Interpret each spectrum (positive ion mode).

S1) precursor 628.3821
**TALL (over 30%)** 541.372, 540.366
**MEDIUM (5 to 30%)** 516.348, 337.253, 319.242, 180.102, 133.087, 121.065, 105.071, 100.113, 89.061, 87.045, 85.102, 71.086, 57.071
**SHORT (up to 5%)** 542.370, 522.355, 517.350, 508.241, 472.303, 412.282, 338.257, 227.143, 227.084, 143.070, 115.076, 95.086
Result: Tentative composition C34H55NNaO8+. Another ion of the same compound would help confirm this. It comes off at 847 s.

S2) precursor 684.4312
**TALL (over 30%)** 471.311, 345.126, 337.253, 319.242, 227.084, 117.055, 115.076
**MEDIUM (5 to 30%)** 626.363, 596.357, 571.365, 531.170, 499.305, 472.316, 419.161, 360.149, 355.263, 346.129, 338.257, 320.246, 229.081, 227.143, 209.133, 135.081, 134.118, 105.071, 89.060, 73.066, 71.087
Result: Fragments: 337.253 C24H33O+, 319.242 C24H31+, 117.055 C5H9O3+, 115.076 C6H11O2+. Tentative composition C36H62NO11+. It comes off at 848 s.

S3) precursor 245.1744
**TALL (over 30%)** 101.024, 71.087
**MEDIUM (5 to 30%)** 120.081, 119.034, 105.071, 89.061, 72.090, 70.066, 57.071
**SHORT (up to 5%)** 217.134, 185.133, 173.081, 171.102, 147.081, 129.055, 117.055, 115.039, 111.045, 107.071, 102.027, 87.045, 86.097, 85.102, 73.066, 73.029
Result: Low-mass fragments fit 120.081 C8H10N+, 101.024 C4H5O3+, 71.087 C5H11+, 70.066 C4H8N+, 57.071 C4H9+. It comes off at 850 s.

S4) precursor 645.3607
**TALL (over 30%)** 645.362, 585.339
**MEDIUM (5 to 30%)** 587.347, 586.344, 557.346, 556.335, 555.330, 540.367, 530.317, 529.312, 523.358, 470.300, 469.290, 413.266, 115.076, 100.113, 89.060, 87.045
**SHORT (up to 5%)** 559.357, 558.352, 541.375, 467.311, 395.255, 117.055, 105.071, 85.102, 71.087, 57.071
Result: Low-mass fragments fit 115.076 C6H11O2+, 100.113 C6H14N+, 89.060 C4H9O2+, 87.045 C4H7O2+. It comes off at 850 s.

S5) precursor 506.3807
**TALL (over 30%)** 506.378
**MEDIUM (5 to 30%)** 470.364, 367.321, 339.268, 321.258, 132.102, 130.160, 76.040
**SHORT (up to 5%)** 471.368, 340.273, 322.264, 229.159, 215.179, 161.133, 149.133, 145.050, 135.118, 121.102, 115.076, 109.102, 107.050, 105.070, 100.113, 95.086, 89.061, 83.086, 81.071, 71.087
Result: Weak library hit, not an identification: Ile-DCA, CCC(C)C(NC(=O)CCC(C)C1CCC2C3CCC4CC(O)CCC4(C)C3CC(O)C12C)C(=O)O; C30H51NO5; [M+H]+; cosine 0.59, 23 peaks. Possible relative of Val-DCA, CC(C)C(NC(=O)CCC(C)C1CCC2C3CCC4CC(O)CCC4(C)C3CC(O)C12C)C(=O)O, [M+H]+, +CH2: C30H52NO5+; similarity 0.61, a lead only. Neutral losses: 2 H2O to 470.364. Low-mass fragments fit 130.160 C8H20N+, 105.070 C8H9+, 100.113 C6H14N+, 89.061 C4H9O2+, 76.040 C2H6NO2+. It comes off at 851 s.

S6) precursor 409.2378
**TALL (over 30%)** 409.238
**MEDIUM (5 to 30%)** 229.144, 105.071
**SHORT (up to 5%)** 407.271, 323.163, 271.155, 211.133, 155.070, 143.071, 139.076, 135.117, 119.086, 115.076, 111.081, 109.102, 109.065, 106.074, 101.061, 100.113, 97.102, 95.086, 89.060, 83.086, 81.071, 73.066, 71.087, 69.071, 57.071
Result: Low-mass fragments fit 115.076 C6H11O2+, 105.071 C8H9+, 101.061 C5H9O2+, 89.060 C4H9O2+, 71.087 C5H11+. It comes off at 853 s.

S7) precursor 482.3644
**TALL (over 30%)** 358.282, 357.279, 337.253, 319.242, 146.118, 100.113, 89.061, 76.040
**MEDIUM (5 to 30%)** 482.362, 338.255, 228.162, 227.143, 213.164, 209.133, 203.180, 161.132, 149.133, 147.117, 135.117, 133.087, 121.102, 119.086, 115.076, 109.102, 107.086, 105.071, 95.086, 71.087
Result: Low-mass fragments fit 105.071 C8H9+, 100.113 C6H14N+, 89.061 C4H9O2+, 76.040 C2H6NO2+, 71.087 C5H11+. It comes off at 854 s.

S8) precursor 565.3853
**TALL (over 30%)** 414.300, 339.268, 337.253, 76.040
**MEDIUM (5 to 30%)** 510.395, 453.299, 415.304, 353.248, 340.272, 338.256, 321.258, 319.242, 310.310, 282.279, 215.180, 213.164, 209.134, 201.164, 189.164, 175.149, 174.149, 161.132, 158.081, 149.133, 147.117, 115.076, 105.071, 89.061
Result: Low-mass fragments fit 161.132 C12H17+, 115.076 C6H11O2+, 105.071 C8H9+, 89.061 C4H9O2+, 76.040 C2H6NO2+. It comes off at 855 s.

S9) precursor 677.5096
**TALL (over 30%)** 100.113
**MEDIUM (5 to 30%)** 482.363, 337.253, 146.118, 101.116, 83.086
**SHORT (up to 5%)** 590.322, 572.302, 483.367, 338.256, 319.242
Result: Candidate ion formulas, none certain: C39H69N2O7+ (score 0.22, explains 78%). Low-mass fragments fit 100.113 C6H14N+, 83.086 C6H11+. It comes off at 855 s.

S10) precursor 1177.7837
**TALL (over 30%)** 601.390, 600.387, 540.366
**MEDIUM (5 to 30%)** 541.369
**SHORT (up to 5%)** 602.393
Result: Composition C66H110N2NaO14+; not identified further. Another ion of the same compound would help confirm this. Some main peaks are unassigned, so the spectrum may be mixed. It comes off at 855 s.

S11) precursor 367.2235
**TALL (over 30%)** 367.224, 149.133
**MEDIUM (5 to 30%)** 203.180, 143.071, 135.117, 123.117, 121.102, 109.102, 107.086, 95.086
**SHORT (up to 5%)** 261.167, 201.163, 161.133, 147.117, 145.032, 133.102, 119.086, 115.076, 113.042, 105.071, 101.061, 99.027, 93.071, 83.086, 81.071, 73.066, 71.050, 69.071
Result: Fragments: 149.133 C11H17+, 121.102 C9H13+. Tentative composition C22H32NaO3+. It comes off at 856 s.

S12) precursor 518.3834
**TALL (over 30%)** 414.299, 337.253, 319.242, 227.143, 209.133, 146.118, 133.086, 105.071, 100.113, 89.061, 76.040
**MEDIUM (5 to 30%)** 482.363, 339.268, 338.256, 321.257, 320.246, 229.158, 228.159, 213.164, 199.148, 193.080, 147.118, 143.071, 115.076, 109.102, 87.045, 73.029, 71.087
Result: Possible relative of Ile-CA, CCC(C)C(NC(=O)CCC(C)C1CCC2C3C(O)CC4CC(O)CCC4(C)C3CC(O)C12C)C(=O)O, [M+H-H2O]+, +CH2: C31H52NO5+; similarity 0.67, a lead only. Neutral losses: 2 H2O to 482.363. Low-mass fragments fit 105.071 C8H9+, 100.113 C6H14N+, 89.061 C4H9O2+, 87.045 C4H7O2+, 76.040 C2H6NO2+. It comes off at 856 s.

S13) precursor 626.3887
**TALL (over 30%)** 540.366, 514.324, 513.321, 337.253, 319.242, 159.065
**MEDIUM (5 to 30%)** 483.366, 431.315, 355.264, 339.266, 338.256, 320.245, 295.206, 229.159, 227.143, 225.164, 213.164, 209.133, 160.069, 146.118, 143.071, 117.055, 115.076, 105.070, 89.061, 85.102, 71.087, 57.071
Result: Tentative composition C33H56NO10+. It comes off at 857 s.

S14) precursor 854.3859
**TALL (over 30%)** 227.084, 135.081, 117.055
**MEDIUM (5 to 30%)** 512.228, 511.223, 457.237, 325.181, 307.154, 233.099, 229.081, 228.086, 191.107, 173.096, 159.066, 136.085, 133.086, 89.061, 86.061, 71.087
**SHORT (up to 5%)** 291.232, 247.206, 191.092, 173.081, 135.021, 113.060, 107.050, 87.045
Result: Low-mass fragments fit 117.055 C5H9O3+, 89.061 C4H9O2+, 86.061 C4H8NO+, 71.087 C5H11+. It comes off at 858 s.

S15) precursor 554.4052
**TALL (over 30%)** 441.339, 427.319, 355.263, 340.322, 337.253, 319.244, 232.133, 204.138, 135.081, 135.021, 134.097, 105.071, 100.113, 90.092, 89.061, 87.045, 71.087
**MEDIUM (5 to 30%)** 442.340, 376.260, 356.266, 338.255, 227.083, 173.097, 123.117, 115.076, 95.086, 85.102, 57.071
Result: Tentative composition C31H56NO7+. It comes off at 860 s.

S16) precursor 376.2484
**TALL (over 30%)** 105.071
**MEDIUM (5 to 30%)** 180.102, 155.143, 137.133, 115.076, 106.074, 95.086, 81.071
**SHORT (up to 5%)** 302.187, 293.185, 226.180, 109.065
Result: Main product ions: 180.102 C10H14NO2+, 105.071 C8H9+. Tentative composition C22H34NO4+. It comes off at 862 s.

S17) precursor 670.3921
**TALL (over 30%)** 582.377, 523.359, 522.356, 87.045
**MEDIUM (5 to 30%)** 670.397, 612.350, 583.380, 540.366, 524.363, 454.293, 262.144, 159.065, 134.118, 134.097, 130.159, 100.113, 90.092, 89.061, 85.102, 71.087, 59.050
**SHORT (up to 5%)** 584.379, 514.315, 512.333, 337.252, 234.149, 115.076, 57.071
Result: Candidate ion formulas, none certain: C36H57NNaO9+ (score 0.10, explains 93%). Low-mass fragments fit 134.097 C9H12N+, 89.061 C4H9O2+, 87.045 C4H7O2+, 71.087 C5H11+, 59.050 C3H7O+. It comes off at 862 s.

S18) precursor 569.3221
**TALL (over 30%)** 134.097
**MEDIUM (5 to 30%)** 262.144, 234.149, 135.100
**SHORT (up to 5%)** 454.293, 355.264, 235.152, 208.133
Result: Likely formula C32H44N2O7 ([M+H]+, ion C32H45N2O7+). Another ion of the same compound would help confirm this. It comes off at 862 s.

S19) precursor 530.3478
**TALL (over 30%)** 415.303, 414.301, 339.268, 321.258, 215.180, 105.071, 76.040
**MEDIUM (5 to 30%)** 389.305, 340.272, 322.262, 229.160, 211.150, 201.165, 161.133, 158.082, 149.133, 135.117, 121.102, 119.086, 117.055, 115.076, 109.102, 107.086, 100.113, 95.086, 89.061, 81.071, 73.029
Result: Fragments: 414.301 C26H40NO3+, 339.268 C24H35O+. Tentative composition C31H48NO6+. It comes off at 865 s.

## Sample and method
Organism: Fusarium fujikuroi
Instrument: Q Exactive
This injection: treatment: unconditioned medium control; material: culture extract; medium: high-nitrogen ICI medium (60 mM NH4NO3)
Data set: Fusarium
MassIVE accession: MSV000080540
